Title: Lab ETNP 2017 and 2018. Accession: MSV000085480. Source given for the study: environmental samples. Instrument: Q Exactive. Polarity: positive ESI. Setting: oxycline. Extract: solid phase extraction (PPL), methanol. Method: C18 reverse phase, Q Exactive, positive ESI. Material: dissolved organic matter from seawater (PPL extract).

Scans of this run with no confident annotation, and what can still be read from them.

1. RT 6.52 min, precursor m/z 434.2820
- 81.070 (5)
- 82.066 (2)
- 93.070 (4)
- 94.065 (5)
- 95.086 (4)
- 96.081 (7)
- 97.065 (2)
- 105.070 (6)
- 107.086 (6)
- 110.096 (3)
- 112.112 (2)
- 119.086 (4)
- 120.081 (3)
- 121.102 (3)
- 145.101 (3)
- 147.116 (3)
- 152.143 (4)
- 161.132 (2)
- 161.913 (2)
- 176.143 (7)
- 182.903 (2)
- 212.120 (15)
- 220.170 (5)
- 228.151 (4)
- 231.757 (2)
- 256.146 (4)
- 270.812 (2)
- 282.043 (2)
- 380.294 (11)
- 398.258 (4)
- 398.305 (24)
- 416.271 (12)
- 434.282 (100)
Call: Losses from the precursor: H2O to 416.271, HCl to 398.305. Formula candidates: C26H41ClNO2+ (score 0.55, explains 96%). Top candidate: [M+H]+ of C26H40ClNO2. Under C26H41ClNO2+: fragments: 416.271 C26H39ClNO+, 398.305 C26H40NO2+, 380.294 C26H38NO+, 256.146 C14H23ClNO+, 228.151 C13H23ClN+, 220.170 C14H22NO+, 212.120 C12H19ClN+, 176.143 C12H18N+, 161.132 C12H17+, 152.143 C10H18N+, 147.116 C11H15+, 145.101 C11H13+, 121.102 C9H13+, 120.081 C8H10N+, 119.086 C9H11+, 112.112 C7H14N+, 110.096 C7H12N+, 107.086 C8H11+, 105.070 C8H9+, 97.065 C6H9O+, 96.081 C6H10N+, 95.086 C7H11+, 94.065 C6H8N+, 93.070 C7H9+, 82.066 C5H8N+, 81.070 C6H9+.

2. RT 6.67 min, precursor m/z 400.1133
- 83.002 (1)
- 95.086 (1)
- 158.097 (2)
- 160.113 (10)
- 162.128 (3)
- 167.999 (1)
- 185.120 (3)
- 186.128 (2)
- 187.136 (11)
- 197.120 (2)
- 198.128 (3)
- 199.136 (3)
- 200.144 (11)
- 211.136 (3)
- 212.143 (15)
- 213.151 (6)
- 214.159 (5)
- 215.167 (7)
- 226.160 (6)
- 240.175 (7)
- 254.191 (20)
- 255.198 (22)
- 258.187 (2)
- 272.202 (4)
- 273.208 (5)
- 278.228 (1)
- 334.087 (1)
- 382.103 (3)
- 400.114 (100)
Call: Losses from the precursor: H2O to 382.103. Low-mass fragments fit 162.128 C11H16N+, 160.113 C11H14N+, 158.097 C11H12N+, 95.086 C7H11+.

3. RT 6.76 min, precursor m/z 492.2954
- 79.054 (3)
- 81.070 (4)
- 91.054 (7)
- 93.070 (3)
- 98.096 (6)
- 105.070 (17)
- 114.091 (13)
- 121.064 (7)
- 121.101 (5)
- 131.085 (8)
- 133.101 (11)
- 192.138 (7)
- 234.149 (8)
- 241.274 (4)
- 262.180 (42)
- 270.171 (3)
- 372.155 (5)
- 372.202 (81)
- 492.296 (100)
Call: Tentative composition C27H42NO7+.
Peak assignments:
79.054 C6H7+
81.070 C6H9+
91.054 C7H7+
93.070 C7H9+
98.096 C6H12N+
105.070 C8H9+
114.091 C6H12NO+
121.064 C8H9O+
121.101 C9H13+
131.085 C10H11+
133.101 C10H13+
192.138 C12H18NO+
234.149 C14H20NO2+
262.180 C16H24NO2+
270.171 C14H24NO4+
372.202 C18H30NO7+ loss of C9H12
492.296 precursor

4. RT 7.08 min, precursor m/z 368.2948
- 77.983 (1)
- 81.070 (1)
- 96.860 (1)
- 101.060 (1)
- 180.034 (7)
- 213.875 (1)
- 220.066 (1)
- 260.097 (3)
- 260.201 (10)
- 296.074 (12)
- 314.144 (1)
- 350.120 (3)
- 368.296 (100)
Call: Low-mass fragments fit 101.060 C5H9O2+, 81.070 C6H9+.

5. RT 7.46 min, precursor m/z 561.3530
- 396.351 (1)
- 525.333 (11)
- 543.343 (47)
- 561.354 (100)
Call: Tentative composition C31H49N2O7+.
Structure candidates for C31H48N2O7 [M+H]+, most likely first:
CC1CC(=O)C2C(CC3OC(C)(C)C4OC(=O)C5(OC5CCC5CCNC(N)C5)C5CCC(CC5)C4C3C2O)O1 11%
CC(O)(CCC1C(C)(O)CCC2C1(C)CCC(O)C2(C)C(=O)O)C(O)CN1CC2CC(C1)c1cccc(=O)n1C2 (in silico) 7%
not listed 82%
Peak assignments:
525.333 C31H45N2O5+ loss of 2 H2O
543.343 C31H47N2O6+ loss of H2O
561.354 precursor

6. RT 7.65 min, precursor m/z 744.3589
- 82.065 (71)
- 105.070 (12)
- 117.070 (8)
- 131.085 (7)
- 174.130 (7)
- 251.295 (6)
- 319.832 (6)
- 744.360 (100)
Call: Low-mass fragments fit 131.085 C10H11+, 117.070 C9H9+, 105.070 C8H9+, 82.065 C5H8N+. Formula candidates: C39H54NO13+ (score 0.47, explains 70%).

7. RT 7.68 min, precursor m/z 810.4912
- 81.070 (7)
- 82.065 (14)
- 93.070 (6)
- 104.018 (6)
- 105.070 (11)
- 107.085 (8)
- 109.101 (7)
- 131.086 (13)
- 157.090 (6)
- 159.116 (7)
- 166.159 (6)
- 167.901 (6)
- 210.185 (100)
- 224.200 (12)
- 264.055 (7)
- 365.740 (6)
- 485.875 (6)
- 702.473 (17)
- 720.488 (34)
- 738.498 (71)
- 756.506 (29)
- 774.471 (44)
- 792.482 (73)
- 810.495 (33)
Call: Losses from the precursor: H2O to 792.482, 2 H2O to 774.471. Low-mass fragments fit 166.159 C11H20N+, 131.086 C10H11+, 109.101 C8H13+, 107.085 C8H11+, 105.070 C8H9+, 93.070 C7H9+, 82.065 C5H8N+, 81.070 C6H9+.

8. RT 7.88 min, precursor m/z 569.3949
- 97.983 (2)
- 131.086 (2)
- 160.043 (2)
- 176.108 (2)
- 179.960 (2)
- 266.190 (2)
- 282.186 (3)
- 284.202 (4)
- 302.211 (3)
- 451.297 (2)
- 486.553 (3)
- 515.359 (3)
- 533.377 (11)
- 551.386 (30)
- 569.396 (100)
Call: Tentative composition C34H53N2O5+.
Peak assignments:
131.086 C10H11+
266.190 C19H24N+
282.186 C19H24NO+
284.202 C19H26NO+
302.211 C19H28NO2+
451.297 C28H39N2O3+ loss of C6H14O2
551.386 C34H51N2O4+ loss of H2O
569.396 precursor
